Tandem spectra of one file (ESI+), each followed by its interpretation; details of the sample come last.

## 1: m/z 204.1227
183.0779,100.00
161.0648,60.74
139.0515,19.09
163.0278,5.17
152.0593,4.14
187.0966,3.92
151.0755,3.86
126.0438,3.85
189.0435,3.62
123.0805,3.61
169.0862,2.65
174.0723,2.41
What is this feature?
The ion is C9H18NO4+. A better scan would help confirm this. Some main peaks are unassigned, so the spectrum may be mixed. Retention time: 107 s.

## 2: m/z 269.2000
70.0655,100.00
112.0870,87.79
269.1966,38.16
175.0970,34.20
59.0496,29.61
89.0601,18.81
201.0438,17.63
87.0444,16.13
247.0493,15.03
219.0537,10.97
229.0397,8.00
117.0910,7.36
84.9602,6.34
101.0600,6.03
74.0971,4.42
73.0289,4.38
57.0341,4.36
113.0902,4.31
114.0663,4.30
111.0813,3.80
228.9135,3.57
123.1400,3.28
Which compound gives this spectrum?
Low-mass fragments fit 70.0655 C4H8N+, 59.0496 C3H7O+. Retention time: 43 s.

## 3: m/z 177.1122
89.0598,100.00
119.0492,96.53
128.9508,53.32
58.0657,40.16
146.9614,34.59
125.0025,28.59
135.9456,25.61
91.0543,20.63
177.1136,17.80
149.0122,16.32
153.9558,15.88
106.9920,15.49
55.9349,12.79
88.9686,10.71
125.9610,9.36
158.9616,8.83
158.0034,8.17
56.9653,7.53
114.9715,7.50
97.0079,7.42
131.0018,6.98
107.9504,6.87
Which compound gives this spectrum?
The ion is C8H17O4+. A better scan would help confirm this. Some main peaks are unassigned, so the spectrum may be mixed. Retention time: 36 s.

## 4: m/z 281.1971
70.0655,100.00 = C4H8N+
112.0870,73.24 = C5H10N3+
281.1969,50.59 = C14H25N4O2+ (precursor)
123.0416,4.27
113.0903,3.69
71.0688,3.65
89.0597,3.40
263.1263,2.12
Identity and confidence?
Ion formula probably C14H25N4O2+. Retention time: 106 s.

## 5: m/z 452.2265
89.0598,100.00
407.1678,74.46
125.0000,65.67
133.0858,41.04
169.0266,25.17
408.1692,15.97
225.1093,9.05
249.1571,6.25 = C9H21N4O4+
213.0514,6.14
253.1058,5.94
177.1126,4.57
123.0441,4.14 = C7H7O2+
231.0635,3.81
151.0393,3.64
Identity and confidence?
Ion formula probably C24H30N5O4+. This spectrum alone may not be enough to confirm it. Retention time: 84 s.
Possible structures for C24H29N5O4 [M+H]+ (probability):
- Valeryl-4-hydroxyvalsartan, CC(O)CCC(=O)N(Cc1ccc(-c2ccccc2-c2nn[nH]n2)cc1)C(C(=O)O)C(C)C 0.42
- none of these 0.58

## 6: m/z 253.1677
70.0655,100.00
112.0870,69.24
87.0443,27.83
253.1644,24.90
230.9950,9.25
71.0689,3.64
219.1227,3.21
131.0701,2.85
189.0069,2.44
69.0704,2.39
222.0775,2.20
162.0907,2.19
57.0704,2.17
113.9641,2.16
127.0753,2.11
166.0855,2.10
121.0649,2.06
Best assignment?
Low-mass fragments fit 70.0655 C4H8N+. Retention time: 42 s.

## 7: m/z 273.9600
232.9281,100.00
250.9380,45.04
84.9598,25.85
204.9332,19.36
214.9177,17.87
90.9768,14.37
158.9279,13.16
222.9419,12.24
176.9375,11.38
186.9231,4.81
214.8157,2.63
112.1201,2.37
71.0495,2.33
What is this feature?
Reads as inorganic or metal-containing ion. Retention time: 13 s.

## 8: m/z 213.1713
112.0870,100.00 = C5H10N3+
70.0655,99.12 = C4H8N+
89.0599,14.21
173.0124,9.19
213.1720,8.75 = C10H21N4O+ (precursor)
195.1235,7.10
191.0230,7.06
133.0860,5.77
113.0904,4.89
71.0688,4.25
126.0550,2.79
87.0442,2.11
169.0735,2.07
Identity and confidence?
Ion formula probably C10H21N4O+. Retention time: 33 s.

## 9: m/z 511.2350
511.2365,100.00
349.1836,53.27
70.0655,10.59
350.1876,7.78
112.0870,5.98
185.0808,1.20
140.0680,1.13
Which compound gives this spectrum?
Neutral losses: C6H10O5 to 349.1836. Low-mass fragments fit 70.0655 C4H8N+. Retention time: 98 s.

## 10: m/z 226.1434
156.1022,100.00 = C8H14NO2+
70.0656,93.69 = C4H8N+
226.1441,46.39 = C12H20NO3+ (precursor)
112.0869,33.85
90.9770,24.23
71.0495,23.70 = C4H7O+
203.0005,19.94
138.0911,16.84 = C8H12NO+
109.1012,16.07 = C8H13+
184.9694,15.46
208.1333,15.06 = C12H18NO2+
130.9792,14.72
169.0735,14.48 = C8H11NO3+•
191.0337,14.14
81.0700,13.87 = C6H9+
209.1288,13.74
139.0350,13.22
95.0856,11.04 = C7H11+
121.1012,10.88 = C9H13+
97.0648,10.18 = C6H9O+
181.0972,10.14
167.0701,10.09 = C9H11O3+
Identity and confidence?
Likely formula C12H19NO3 ([M+H]+, ion C12H20NO3+). Retention time: 44 s.

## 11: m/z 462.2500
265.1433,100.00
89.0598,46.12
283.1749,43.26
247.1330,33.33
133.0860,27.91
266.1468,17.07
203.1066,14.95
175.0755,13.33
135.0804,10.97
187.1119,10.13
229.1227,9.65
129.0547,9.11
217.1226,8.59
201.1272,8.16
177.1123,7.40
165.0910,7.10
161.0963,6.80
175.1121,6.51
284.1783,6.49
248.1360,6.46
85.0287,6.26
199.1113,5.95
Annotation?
Formula candidates: C25H36NO7+ 0.45. Low-mass fragments fit 89.0598 C4H9O2+, 85.0287 C4H5O2+. Retention time: 90 s.

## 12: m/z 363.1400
167.0704,100.00 = C9H11O3+
219.0538,24.35
89.0597,19.84 = C4H9O2+
125.0000,18.27 = C2H6O4P+
57.0705,17.09 = C4H9+
149.0235,15.08 = C8H5O3+
363.1432,14.78 = C12H28O10P+ (precursor)
133.0859,11.29 = C6H13O3+
191.0591,10.69
169.0255,5.48 = C4H10O5P+
166.0489,5.19
232.9280,4.36
87.0451,3.24
176.9399,3.11
119.1447,2.98
221.1406,2.90
184.0599,2.89
286.2675,2.69
177.7930,2.67
208.0608,2.63
184.8951,2.57
Which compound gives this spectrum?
Likely formula C12H27O10P ([M+H]+, ion C12H28O10P+). A better scan would help confirm this. Retention time: 44 s.
Possible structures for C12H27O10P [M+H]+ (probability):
- hexaethylene glycol monophosphate, O=P(O)(O)OCCOCCOCCOCCOCCOCCO 0.45
- bis[2-[2-(2-hydroxyethoxy)ethoxy]ethyl] hydrogen phosphate, O=P(O)(OCCOCCOCCO)OCCOCCOCCO 0.08
- none of these 0.47

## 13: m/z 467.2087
467.2106,100.00 = C18H36NaO12+ (precursor)
305.1566,45.73 = C12H26NaO7+
267.1203,11.59
306.1594,5.90
223.0947,5.15
305.1006,3.19
139.0394,2.33 = C7H7O3+
268.1239,1.03
185.0429,1.03
287.1254,0.92
What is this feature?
Likely formula C18H36O12 ([M+Na]+, ion C18H36NaO12+). Retention time: 90 s.
Possible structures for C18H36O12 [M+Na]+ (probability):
- OCCOCCOCCOCCOCCOCCOC1OC(CO)C(O)C(O)C1O (in silico) 0.16
- none of these 0.84

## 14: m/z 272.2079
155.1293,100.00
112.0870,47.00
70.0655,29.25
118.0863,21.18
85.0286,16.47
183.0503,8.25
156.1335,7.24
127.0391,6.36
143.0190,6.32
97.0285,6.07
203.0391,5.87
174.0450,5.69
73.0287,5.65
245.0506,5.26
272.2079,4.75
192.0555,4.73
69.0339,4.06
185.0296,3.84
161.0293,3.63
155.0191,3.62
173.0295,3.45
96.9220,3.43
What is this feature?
Low-mass fragments fit 70.0655 C4H8N+. Retention time: 18 s.

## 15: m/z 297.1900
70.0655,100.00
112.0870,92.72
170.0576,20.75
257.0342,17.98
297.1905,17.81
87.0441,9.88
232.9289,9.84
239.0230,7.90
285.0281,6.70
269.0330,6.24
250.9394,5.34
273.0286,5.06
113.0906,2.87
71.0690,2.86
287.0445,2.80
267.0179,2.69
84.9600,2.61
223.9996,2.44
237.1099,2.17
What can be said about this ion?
Low-mass fragments fit 87.0441 C4H7O2+, 70.0655 C4H8N+. Retention time: 55 s.

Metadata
Sample origin: Homo sapiens
Acquired on: Q Exactive
Material: oral cavity swab
Time: day 4
Extract: ethanol-water (9:1)
Method: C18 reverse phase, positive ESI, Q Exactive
